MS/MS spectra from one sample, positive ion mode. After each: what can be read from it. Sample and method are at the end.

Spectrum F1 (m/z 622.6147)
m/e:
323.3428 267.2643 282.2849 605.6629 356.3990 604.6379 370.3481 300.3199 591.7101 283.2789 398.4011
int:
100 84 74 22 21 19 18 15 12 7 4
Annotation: Best ion formula, uncertain: C40H80NO3+. Some main peaks are unassigned, so the spectrum may be mixed. Retention time: 4148 s.

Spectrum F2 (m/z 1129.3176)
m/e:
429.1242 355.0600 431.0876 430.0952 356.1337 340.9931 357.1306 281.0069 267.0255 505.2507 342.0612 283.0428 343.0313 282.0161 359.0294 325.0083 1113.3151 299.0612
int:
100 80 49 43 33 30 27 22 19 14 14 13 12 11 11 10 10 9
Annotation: Likely siloxane background ion. A better scan would help confirm this. (p = 0.93). Retention time: 4144 s.

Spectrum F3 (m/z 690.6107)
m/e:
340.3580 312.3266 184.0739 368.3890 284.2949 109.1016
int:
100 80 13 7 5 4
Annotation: Best ion formula, uncertain: C47H78NO2+. The selected precursor is its M+2 isotope peak. (p = 0.67). Retention time: 4300 s.

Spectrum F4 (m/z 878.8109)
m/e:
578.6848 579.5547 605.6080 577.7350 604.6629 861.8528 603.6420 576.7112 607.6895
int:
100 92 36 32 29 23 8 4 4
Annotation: The ion is C55H106NO6+. The selected precursor is its M+2 isotope peak. Retention time: 4282 s.

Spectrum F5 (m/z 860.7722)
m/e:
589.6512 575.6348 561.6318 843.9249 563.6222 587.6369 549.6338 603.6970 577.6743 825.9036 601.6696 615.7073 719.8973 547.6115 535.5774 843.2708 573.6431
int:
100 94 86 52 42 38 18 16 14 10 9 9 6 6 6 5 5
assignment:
- - [C40H81+] - - - [C39H81+] - - - - - - - - - -
Annotation: Best ion formula, uncertain: C54H102NO6+. (p = 0.83). Retention time: 4225 s.

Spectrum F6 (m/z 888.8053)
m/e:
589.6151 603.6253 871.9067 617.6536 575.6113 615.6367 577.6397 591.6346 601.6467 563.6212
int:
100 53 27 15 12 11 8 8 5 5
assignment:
- - - - [C40H79O+] - - - - -
Annotation: Best ion formula, uncertain: C56H106NO6+. (p = 0.79). Retention time: 4267 s.

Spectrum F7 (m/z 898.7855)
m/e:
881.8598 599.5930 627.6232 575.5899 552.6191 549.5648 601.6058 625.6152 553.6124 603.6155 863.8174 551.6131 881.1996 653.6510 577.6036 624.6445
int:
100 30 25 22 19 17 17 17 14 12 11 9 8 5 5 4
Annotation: Best ion formula, uncertain: C57H104NO6+. Retention time: 4220 s.

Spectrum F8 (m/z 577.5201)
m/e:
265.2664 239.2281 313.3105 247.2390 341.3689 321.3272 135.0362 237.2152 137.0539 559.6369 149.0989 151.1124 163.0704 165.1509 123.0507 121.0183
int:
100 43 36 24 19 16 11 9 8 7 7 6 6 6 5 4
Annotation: The ion is C37H69O4+. A better scan would help confirm this. Some main peaks are unassigned, so the spectrum may be mixed. Retention time: 4287 s.

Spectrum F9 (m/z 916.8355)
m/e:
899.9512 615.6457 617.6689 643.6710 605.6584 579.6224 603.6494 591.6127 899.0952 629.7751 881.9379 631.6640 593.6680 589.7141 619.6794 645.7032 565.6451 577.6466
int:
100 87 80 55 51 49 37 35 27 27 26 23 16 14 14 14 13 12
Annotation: Best ion formula, uncertain: C58H110NO6+. Retention time: 4320 s.

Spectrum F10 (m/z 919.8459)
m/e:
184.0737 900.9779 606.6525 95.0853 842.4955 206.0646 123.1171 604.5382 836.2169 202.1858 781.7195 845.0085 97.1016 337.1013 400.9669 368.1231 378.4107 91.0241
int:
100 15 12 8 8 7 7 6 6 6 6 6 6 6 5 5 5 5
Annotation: Low-mass fragments fit 123.1171 C9H15+, 97.1016 C7H13+, 95.0853 C7H11+. Retention time: 4327 s.

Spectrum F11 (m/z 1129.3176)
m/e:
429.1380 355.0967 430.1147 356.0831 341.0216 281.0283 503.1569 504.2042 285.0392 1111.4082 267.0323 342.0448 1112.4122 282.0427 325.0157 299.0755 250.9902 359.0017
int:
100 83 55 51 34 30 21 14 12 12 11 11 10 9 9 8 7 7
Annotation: Likely siloxane background ion. A better scan would help confirm this. (p = 0.93). Retention time: 4145 s.

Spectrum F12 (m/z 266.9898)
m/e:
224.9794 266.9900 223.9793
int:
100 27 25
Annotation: Likely inorganic or metal-containing ion. (p = 0.80). Retention time: 4202 s.

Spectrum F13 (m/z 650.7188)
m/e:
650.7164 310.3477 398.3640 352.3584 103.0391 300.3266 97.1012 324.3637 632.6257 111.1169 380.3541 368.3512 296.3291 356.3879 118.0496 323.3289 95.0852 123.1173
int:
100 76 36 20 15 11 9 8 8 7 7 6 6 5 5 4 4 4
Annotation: Likely inorganic or metal-containing ion. A better scan would help confirm this. (p = 0.78). Retention time: 4214 s.

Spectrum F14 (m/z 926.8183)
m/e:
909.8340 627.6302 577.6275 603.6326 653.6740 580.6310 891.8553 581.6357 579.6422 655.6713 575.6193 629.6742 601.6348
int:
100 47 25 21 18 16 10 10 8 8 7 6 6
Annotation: Best ion formula, uncertain: C59H108NO6+. Retention time: 4264 s.

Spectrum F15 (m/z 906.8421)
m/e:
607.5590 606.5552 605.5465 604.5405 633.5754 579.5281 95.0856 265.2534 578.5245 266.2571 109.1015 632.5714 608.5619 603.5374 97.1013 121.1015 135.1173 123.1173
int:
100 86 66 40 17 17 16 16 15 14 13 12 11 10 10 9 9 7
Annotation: The ion is C57H110NO6+. The selected precursor is its M+2 isotope peak. Retention time: 4325 s.

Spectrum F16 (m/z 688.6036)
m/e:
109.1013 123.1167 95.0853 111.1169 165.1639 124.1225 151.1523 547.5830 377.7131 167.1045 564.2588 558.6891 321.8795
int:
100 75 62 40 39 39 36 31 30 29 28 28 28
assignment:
[C8H13+] [C9H15+] [C7H11+] [C8H15+] [C12H21+] - - - - - - - -
Annotation: Best ion formula, uncertain: C47H78NO2+. (p = 0.86). Retention time: 4291 s.

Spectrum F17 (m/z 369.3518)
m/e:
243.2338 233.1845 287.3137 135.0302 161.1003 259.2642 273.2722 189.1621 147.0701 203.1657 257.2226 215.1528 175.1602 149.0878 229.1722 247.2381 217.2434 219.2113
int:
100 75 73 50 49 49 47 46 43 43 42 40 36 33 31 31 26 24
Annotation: The ion is C27H45+. A better scan would help confirm this. Some main peaks are unassigned, so the spectrum may be mixed. Retention time: 4284 s.

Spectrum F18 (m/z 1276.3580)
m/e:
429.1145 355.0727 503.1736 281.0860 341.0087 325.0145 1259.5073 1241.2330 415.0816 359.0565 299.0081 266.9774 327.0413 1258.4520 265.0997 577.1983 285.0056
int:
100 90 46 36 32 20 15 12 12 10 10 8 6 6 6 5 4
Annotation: Likely siloxane background ion. A better scan would help confirm this. (p = 0.93). Retention time: 4208 s.

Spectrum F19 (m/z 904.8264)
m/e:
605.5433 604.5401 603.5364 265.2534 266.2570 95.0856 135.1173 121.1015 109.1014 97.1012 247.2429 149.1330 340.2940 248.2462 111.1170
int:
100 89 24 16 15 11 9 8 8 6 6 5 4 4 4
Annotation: The ion is C57H108NO6+. The selected precursor is its M+2 isotope peak. Retention time: 4285 s.

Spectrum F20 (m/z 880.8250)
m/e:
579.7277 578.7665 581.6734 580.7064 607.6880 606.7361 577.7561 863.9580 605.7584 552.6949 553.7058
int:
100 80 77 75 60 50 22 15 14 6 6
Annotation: Best ion formula, uncertain: C55H108NO6+. The selected precursor is its M+2 isotope peak. Retention time: 4323 s.

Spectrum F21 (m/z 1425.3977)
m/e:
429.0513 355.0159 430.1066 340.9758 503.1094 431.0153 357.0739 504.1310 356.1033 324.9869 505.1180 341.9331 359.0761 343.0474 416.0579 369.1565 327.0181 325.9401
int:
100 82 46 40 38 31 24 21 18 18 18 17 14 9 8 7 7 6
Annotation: Likely siloxane background ion. A better scan would help confirm this. (p = 0.93). Retention time: 4258 s.

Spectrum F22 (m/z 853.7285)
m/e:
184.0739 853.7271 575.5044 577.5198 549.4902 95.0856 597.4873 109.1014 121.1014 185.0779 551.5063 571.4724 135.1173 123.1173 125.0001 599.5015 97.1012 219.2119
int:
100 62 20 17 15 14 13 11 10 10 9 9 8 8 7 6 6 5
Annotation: Low-mass fragments fit 135.1173 C10H15+, 123.1173 C9H15+, 121.1014 C9H13+, 109.1014 C8H13+, 97.1012 C7H13+, 95.0856 C7H11+. Retention time: 4251 s.

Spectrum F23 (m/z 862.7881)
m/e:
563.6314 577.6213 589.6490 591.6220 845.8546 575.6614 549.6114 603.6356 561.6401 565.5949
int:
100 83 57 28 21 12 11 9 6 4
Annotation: Best ion formula, uncertain: C54H104NO6+. A better scan would help confirm this. Retention time: 4263 s.

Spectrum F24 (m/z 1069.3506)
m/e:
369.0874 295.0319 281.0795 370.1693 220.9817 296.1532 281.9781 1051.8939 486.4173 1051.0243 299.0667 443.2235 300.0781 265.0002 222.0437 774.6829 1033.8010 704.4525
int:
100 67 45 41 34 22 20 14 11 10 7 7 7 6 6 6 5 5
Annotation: Likely siloxane background ion. A better scan would help confirm this. (p = 0.93). Retention time: 4139 s.

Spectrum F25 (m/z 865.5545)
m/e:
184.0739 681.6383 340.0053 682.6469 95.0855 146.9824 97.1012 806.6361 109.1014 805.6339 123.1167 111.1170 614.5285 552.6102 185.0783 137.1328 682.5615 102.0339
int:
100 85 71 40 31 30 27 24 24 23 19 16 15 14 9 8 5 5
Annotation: Low-mass fragments fit 137.1328 C10H17+, 123.1167 C9H15+, 111.1170 C8H15+, 109.1014 C8H13+, 97.1012 C7H13+, 95.0855 C7H11+. Retention time: 4188 s.

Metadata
Species: Homo sapiens
Mass spectrometer: LTQ Orbitrap Velos
Method: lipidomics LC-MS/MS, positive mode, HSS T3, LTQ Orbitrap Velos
Material: primary lung fibroblasts
Time: 48 h
Treatment: icMERS-CoV infection
Project: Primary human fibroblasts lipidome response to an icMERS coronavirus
